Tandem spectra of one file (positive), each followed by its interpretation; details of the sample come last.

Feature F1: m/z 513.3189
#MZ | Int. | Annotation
59.0497 | 2 | C3H7O+
81.0703 | 4 | C6H9+
84.0809 | 2 | 
91.8902 | 2 | 
93.0700 | 5 | C7H9+
95.0857 | 4 | C7H11+
104.8638 | 2 | 
107.0856 | 3 | C8H11+
109.1015 | 5 | C8H13+
121.1013 | 2 | 
131.0860 | 2 | C10H11+
135.1171 | 3 | C10H15+
149.0964 | 3 | C10H13O+
151.1123 | 2 | C10H15O+
151.9915 | 2 | 
165.0548 | 2 | C9H9O3+
165.0914 | 5 | C10H13O2+
173.7876 | 2 | 
189.1277 | 2 | C13H17O+
209.1152 | 10 | C10H18NaO3+
232.7488 | 2 | 
237.8588 | 2 | 
252.2325 | 2 | 
254.1970 | 2 | 
260.7483 | 2 | 
327.1170 | 2 | 
327.1932 | 28 | C19H28NaO3+
328.1965 | 4 | 
343.1863 | 3 | 
495.3085 | 6 | C29H44NaO5+
513.3190 | 100 | C29H46NaO6+ precursor
Which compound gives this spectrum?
Ion formula probably C29H46NaO6+. Retention time: 259 s.

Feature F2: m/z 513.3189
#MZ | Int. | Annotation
55.0547 | 8 | C4H7+
57.9343 | 5 | 
58.0272 | 4 | 
59.0495 | 4 | C3H7O+
67.0546 | 9 | C5H7+
81.0702 | 9 | C6H9+
85.0650 | 7 | C5H9O+
91.8928 | 6 | 
93.0699 | 10 | C7H9+
95.0857 | 16 | C7H11+
104.1072 | 21 | 
107.0858 | 10 | C8H11+
109.1014 | 7 | C8H13+
116.0259 | 6 | 
119.0856 | 7 | C9H11+
124.0395 | 23 | 
131.0859 | 8 | C10H11+
133.1015 | 9 | C10H13+
135.1172 | 8 | C10H15+
147.1172 | 7 | C11H15+
149.0965 | 13 | C10H13O+
149.1324 | 8 | C11H17+
161.0965 | 7 | C11H13O+
163.9631 | 5 | 
165.0913 | 9 | C10H13O2+
166.0863 | 6 | 
205.1227 | 6 | C13H17O2+
223.0943 | 6 | C10H16NaO4+
272.0374 | 6 | 
272.0937 | 6 | 
309.1057 | 6 | 
361.1609 | 6 | 
392.3263 | 6 | 
513.3195 | 100 | C29H46NaO6+ precursor
What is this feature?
C29H46NaO6+; most likely C29H46O6 as [M+Na]+. No structure assigned. A better scan would help confirm this. Retention time: 270 s.

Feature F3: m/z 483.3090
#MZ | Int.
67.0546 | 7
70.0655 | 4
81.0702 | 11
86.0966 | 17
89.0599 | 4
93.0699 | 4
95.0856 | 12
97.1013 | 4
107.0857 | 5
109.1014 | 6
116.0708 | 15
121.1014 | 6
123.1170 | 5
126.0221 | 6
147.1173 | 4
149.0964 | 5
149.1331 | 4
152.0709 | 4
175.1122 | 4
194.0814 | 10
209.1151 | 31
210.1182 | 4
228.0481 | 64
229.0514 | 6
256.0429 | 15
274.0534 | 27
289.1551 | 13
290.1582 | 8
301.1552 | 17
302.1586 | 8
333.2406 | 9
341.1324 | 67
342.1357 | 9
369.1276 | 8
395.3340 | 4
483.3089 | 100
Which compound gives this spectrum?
Small ions: 152.0709 C8H10NO2+, 149.1331 C11H17+, 149.0964 C10H13O+, 147.1173 C11H15+, 123.1170 C9H15+, 116.0708 C5H10NO2+, 109.1014 C8H13+, 107.0857 C8H11+, 97.1013 C7H13+, 95.0856 C7H11+, 93.0699 C7H9+, 89.0599 C4H9O2+, 86.0966 C5H12N+, 81.0702 C6H9+, 70.0655 C4H8N+, 67.0546 C5H7+. Commonly read as 86.0966 (leucine or isoleucine immonium), though other structures fit. No confident formula. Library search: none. Retention time: 273 s.

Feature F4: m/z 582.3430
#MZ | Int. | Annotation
146.0603 | 100 | C9H8NO+
147.0636 | 9 | 
162.0552 | 2 | 
174.0552 | 42 | C10H8NO2+
175.0585 | 4 | 
192.0657 | 66 | C10H10NO3+
193.0692 | 7 | 
355.2640 | 3 | 
What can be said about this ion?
Ion formula probably C34H48NO7+. Retention time: 278 s.

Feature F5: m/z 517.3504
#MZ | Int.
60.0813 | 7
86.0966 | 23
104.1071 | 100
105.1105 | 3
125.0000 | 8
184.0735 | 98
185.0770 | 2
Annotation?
Small ions: 104.1071 C5H14NO+, 86.0966 C5H12N+, 60.0813 C3H10N+. Commonly read as 104.1071 (choline), though other structures fit. No confident formula. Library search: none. Retention time: 280 s.

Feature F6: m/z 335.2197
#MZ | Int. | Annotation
69.0703 | 1 | C5H9+
81.0702 | 1 | C6H9+
95.0856 | 1 | C7H11+
123.0806 | 1 | C8H11O+
123.1168 | 1 | C9H15+
187.1517 | 1 | 
195.0994 | 3 | C9H16NaO3+
272.2042 | 1 | 
335.2197 | 100 | C18H32NaO4+ precursor
Best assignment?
Ion formula probably C18H32NaO4+. Retention time: 281 s.

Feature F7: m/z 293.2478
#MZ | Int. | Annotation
55.0548 | 8 | C4H7+
67.0547 | 66 | C5H7+
69.0703 | 10 | C5H9+
79.0545 | 10 | C6H7+
81.0701 | 100 | C6H9+
82.0735 | 6 | 
83.0857 | 9 | C6H11+
91.0543 | 6 | C7H7+
93.0700 | 17 | C7H9+
95.0856 | 96 | C7H11+
96.0890 | 8 | 
97.1013 | 8 | C7H13+
99.0805 | 6 | C6H11O+
105.0700 | 6 | C8H9+
107.0856 | 12 | C8H11+
109.1013 | 41 | C8H13+
119.0858 | 5 | C9H11+
121.1014 | 17 | 
123.1170 | 20 | C9H15+
131.0857 | 11 | C10H11+
133.1014 | 8 | C10H13+
135.1170 | 12 | C10H15+
137.1326 | 13 | C10H17+
145.1014 | 7 | C11H13+
147.1171 | 7 | C11H15+
149.1327 | 10 | C11H17+
151.1119 | 7 | C10H15O+
151.1485 | 5 | C11H19+
159.1170 | 7 | C12H15+
161.1327 | 7 | C12H17+
163.1118 | 6 | C11H15O+
173.1327 | 14 | 
243.2112 | 7 | C18H27+
261.2214 | 6 | C18H29O+
277.2168 | 7 | C18H29O2+
293.2476 | 11 | C19H33O2+ precursor
What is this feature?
A weak lead: FA 18:3 methyl ester, C19H32O2, [M+H]+. Retention time: 284 s.

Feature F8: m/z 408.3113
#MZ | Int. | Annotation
75.0266 | 4 | 
81.0701 | 4 | 
93.0700 | 3 | 
95.0856 | 4 | C7H11+
107.0856 | 6 | C8H11+
109.1013 | 4 | 
119.0857 | 3 | 
121.1013 | 6 | 
133.1014 | 4 | C10H13+
135.1169 | 6 | C10H15+
145.1014 | 4 | 
147.1170 | 5 | C11H15+
159.1170 | 6 | C12H15+
161.1327 | 6 | C12H17+
185.1325 | 3 | 
199.1482 | 3 | 
211.1483 | 4 | 
213.1639 | 10 | C16H21+
223.1484 | 3 | 
227.1434 | 3 | 
227.1796 | 5 | 
229.1589 | 3 | 
241.1589 | 4 | 
241.1953 | 3 | 
243.2110 | 11 | C18H27+
247.1695 | 3 | 
285.2216 | 4 | 
319.2423 | 10 | C24H31+
320.2458 | 3 | 
337.2529 | 46 | C24H33O+
338.2562 | 12 | 
355.2635 | 100 | C24H35O2+
356.2669 | 31 | 
373.2740 | 32 | C24H37O3+
374.2774 | 9 | 
408.3112 | 6 | C24H42NO4+ precursor
Which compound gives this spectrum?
[M+NH4]+ of C24H38O4; a weak lead is 7alpha-hydroxy-3-oxo-5beta-cholan-24-oate, CC(CCC(=O)O)C1CCC2C3C(O)CC4CC(=O)CCC4(C)C3CCC12C or something close to it. Likely class: Steroids and steroid derivatives. Retention time: 289 s.
Possible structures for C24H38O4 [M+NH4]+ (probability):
Apocholic acid, CC(CCC(=O)O)C1CCC2=C3CCC4CC(O)CCC4(C)C3CC(O)C21C 0.30
7alpha-hydroxy-3-oxo-5beta-cholan-24-oate, CC(CCC(=O)O)C1CCC2C3C(O)CC4CC(=O)CCC4(C)C3CCC12C 0.12
not listed 0.58

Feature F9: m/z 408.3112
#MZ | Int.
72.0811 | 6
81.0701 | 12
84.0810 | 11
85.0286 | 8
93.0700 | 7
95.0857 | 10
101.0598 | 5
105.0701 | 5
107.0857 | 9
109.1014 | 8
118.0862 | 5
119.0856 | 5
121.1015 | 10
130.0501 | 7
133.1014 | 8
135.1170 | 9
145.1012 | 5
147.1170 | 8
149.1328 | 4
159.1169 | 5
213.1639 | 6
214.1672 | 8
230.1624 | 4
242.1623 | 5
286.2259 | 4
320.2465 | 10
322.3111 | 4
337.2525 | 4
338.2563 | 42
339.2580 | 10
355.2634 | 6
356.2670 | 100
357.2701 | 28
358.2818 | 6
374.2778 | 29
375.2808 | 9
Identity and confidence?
C24H42NO4+; most likely C24H38O4 as [M+NH4]+. No structure assigned. Some main peaks are unassigned, so the spectrum may be mixed. Retention time: 292 s.

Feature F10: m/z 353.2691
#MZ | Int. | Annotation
57.0704 | 8 | C4H9+
67.0546 | 57 | C5H7+
69.0703 | 11 | C5H9+
79.0545 | 28 | C6H7+
81.0701 | 92 | C6H9+
83.0857 | 11 | C6H11+
91.0544 | 16 | C7H7+
93.0700 | 52 | C7H9+
95.0857 | 84 | C7H11+
105.0701 | 16 | C8H9+
107.0857 | 44 | C8H11+
109.1014 | 38 | C8H13+
117.0700 | 8 | C9H9+
119.0858 | 17 | C9H11+
121.1013 | 52 | 
123.1170 | 22 | C9H15+
131.0858 | 26 | C10H11+
133.1014 | 17 | C10H13+
135.1170 | 47 | C10H15+
137.1327 | 14 | C10H17+
145.1013 | 25 | C11H13+
147.1170 | 20 | C11H15+
149.1327 | 41 | C11H17+
159.1170 | 21 | C12H15+
161.1327 | 19 | C12H17+
163.1483 | 30 | C12H19+
173.1327 | 28 | C13H17+
175.1483 | 8 | C13H19+
177.1639 | 10 | C13H21+
187.1483 | 18 | C14H19+
233.2266 | 10 | C17H29+
243.2111 | 53 | C18H27+
244.2144 | 10 | 
261.2216 | 100 | C18H29O+
262.2249 | 20 | 
335.2587 | 11 | C21H35O3+
Which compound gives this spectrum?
A weak lead: MG 18:3, C21H36O4, [M+H]+. Retention time: 292 s.

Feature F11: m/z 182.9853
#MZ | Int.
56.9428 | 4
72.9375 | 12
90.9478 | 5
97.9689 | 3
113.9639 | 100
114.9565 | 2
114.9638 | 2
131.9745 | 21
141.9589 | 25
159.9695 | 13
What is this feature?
Likely inorganic or metal-containing ion. Retention time: 293 s.

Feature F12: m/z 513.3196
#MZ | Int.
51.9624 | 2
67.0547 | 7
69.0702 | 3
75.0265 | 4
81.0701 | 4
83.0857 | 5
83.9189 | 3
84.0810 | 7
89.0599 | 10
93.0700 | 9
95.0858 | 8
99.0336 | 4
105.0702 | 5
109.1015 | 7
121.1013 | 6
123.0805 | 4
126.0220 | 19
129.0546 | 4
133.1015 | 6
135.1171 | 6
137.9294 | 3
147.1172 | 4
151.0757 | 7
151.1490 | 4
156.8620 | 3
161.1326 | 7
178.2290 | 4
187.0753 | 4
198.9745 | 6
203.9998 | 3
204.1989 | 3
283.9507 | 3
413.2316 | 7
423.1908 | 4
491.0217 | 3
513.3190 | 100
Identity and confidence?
Small ions: 161.1326 C12H17+, 151.0757 C9H11O2+, 147.1172 C11H15+, 135.1171 C10H15+, 133.1015 C10H13+, 129.0546 C6H9O3+, 123.0805 C8H11O+, 109.1015 C8H13+, 105.0702 C8H9+, 95.0858 C7H11+, 93.0700 C7H9+, 89.0599 C4H9O2+, 84.0810 C5H10N+, 83.0857 C6H11+, 81.0701 C6H9+, 69.0702 C5H9+, 67.0547 C5H7+. Commonly read as 89.0599 (polyethylene glycol unit), 84.0810 (lysine or pipecolate immonium), though other structures fit. No confident formula. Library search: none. Retention time: 296 s.

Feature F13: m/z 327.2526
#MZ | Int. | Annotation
55.0548 | 37 | C4H7+
60.0449 | 82 | 
67.0547 | 72 | C5H7+
69.0703 | 42 | C5H9+
71.0860 | 28 | C5H11+
79.0545 | 37 | C6H7+
81.0702 | 100 | C6H9+
83.0858 | 45 | C6H11+
93.0701 | 59 | C7H9+
95.0857 | 88 | C7H11+
97.0649 | 24 | C6H9O+
97.1014 | 40 | C7H13+
98.9843 | 31 | 
105.0700 | 20 | C8H9+
107.0856 | 51 | C8H11+
109.1014 | 73 | C8H13+
111.0806 | 27 | C7H11O+
119.0858 | 28 | C9H11+
121.1013 | 68 | 
123.1170 | 21 | C9H15+
125.0963 | 43 | C8H13O+
133.1015 | 32 | C10H13+
135.1171 | 54 | C10H15+
137.0599 | 29 | C8H9O2+
139.1118 | 22 | C9H15O+
147.1170 | 26 | C11H15+
148.0524 | 22 | 
149.1327 | 32 | C11H17+
151.1122 | 23 | C10H15O+
161.1328 | 23 | C12H17+
259.2062 | 28 | C18H27O+
277.1801 | 20 | 
277.2166 | 89 | C18H29O2+
278.2198 | 24 | 
295.2274 | 61 | C18H31O3+
310.3108 | 90 | 
Best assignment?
Ion formula probably C19H35O4+. Retention time: 298 s.

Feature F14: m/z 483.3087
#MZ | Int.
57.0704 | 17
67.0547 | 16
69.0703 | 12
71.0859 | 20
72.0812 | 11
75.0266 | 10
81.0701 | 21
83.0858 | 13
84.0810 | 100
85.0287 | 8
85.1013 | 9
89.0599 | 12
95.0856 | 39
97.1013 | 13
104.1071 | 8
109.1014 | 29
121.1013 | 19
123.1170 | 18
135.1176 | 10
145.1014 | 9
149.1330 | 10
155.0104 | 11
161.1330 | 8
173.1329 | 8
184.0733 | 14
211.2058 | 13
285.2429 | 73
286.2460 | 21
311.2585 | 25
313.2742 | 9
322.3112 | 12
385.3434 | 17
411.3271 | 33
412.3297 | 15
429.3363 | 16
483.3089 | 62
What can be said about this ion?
Small ions: 173.1329 C13H17+, 161.1330 C12H17+, 149.1330 C11H17+, 145.1014 C11H13+, 123.1170 C9H15+, 109.1014 C8H13+, 104.1071 C5H14NO+, 97.1013 C7H13+, 95.0856 C7H11+, 89.0599 C4H9O2+, 85.1013 C6H13+, 85.0287 C4H5O2+, 84.0810 C5H10N+, 83.0858 C6H11+, 81.0701 C6H9+, 72.0812 C4H10N+, 71.0859 C5H11+, 69.0703 C5H9+, 67.0547 C5H7+, 57.0704 C4H9+. Commonly read as 84.0810 (lysine or pipecolate immonium), though other structures fit. No confident formula. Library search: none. Retention time: 298 s.

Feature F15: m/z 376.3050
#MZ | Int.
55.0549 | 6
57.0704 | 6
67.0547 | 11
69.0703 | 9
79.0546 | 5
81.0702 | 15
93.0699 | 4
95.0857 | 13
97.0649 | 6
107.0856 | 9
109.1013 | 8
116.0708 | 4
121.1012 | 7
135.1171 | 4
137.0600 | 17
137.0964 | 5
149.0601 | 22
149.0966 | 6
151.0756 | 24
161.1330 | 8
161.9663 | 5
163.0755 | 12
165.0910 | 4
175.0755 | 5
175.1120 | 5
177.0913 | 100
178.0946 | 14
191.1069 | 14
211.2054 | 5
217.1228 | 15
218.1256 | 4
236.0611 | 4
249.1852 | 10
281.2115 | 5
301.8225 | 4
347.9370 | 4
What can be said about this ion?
Small ions: 161.1330 C12H17+, 151.0756 C9H11O2+, 149.0966 C10H13O+, 137.0964 C9H13O+, 137.0600 C8H9O2+, 109.1013 C8H13+, 107.0856 C8H11+, 97.0649 C6H9O+, 95.0857 C7H11+, 81.0702 C6H9+, 69.0703 C5H9+, 67.0547 C5H7+, 57.0704 C4H9+. No confident formula. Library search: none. Retention time: 304 s.

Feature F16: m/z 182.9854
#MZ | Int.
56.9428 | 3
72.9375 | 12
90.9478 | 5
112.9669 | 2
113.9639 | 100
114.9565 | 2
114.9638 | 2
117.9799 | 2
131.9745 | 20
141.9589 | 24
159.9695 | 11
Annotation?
Likely inorganic or metal-containing ion. Retention time: 306 s.

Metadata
Source: Mus musculus
MS platform: Q Exactive
Run details: material: feces; method: C18 positive mode DDA Q Exactive
Study: Maternal Infant Mouse Antibiotics
Keywords: antibiotics, milk
MassIVE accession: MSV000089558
